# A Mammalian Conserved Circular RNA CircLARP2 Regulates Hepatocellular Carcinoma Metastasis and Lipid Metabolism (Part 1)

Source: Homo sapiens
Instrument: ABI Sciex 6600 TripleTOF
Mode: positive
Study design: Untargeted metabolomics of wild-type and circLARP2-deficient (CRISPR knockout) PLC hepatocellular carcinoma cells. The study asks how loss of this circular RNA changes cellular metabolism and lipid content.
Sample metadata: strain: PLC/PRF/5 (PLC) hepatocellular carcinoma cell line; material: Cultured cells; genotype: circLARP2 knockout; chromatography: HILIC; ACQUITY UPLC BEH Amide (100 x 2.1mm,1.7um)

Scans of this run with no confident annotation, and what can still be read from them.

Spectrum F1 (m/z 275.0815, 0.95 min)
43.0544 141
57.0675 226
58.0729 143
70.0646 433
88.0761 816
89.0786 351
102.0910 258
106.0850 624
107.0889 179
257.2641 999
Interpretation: Small ions: 106.0850 C4H12NO2+, 88.0761 C4H10NO+, 70.0646 C4H8N+, 43.0544 C3H7+. Often a marker: 70.0646 (proline immonium); isomers are possible. The spectrum may be mixed.

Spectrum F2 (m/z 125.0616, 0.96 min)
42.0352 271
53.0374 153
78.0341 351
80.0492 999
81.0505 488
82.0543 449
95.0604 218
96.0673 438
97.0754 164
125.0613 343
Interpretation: Tentative composition C6H7N2O+. The selected precursor is its M+2 isotope peak. The spectrum may be mixed.

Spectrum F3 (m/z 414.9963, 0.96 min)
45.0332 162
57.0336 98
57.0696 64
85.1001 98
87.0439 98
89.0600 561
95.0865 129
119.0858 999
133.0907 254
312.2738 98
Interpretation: Small ions: 119.0858 C9H11+, 95.0865 C7H11+, 89.0600 C4H9O2+, 87.0439 C4H7O2+, 85.1001 C6H13+, 57.0696 C4H9+, 57.0336 C3H5O+, 45.0332 C2H5O+. Often a marker: 89.0600 (polyethylene glycol unit); isomers are possible.

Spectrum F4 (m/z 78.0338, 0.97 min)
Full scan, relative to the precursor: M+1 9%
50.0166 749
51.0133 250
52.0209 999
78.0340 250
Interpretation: Tentative composition C5H4N+. A better scan would help confirm this. Much of the strong signal is not assigned to this ion.

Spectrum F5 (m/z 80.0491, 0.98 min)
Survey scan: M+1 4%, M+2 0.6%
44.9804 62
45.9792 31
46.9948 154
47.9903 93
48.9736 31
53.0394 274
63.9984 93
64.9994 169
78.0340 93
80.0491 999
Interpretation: Composition C5H6N+; not identified further. May be an in-source fragment.

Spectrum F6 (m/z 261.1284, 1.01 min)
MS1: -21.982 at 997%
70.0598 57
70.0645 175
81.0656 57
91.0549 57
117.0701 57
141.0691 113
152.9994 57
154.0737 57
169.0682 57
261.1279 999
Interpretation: Losses from the precursor: C6H12O6 to 81.0656. Small ions: 117.0701 C9H9+, 91.0549 C7H7+. Often a marker: 91.0549 (benzyl or tropylium); isomers are possible.

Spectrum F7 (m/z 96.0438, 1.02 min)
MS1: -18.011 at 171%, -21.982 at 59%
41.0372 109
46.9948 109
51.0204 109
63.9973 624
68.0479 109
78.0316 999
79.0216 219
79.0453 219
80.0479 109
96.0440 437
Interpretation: Losses from the precursor: CO to 68.0479. Small ions: 41.0372 C3H5+.

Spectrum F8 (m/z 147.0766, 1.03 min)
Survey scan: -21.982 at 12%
43.0166 633 C2H3O+ (C3H8N2O2 lost)
59.0105 83
59.0494 66 C3H7O+ (C2H4N2O2 lost)
60.0459 985
64.9247 50
70.0281 999 C3H4NO+ (C2H7NO2 lost)
73.0384 83 C2H5N2O+ (C3H6O2 lost)
98.0220 347
102.0541 276 C4H8NO2+ (CH3NO lost)
119.0582 66
Interpretation: Likely formula C5H10N2O3 ([M+H]+, ion C5H11N2O3+).
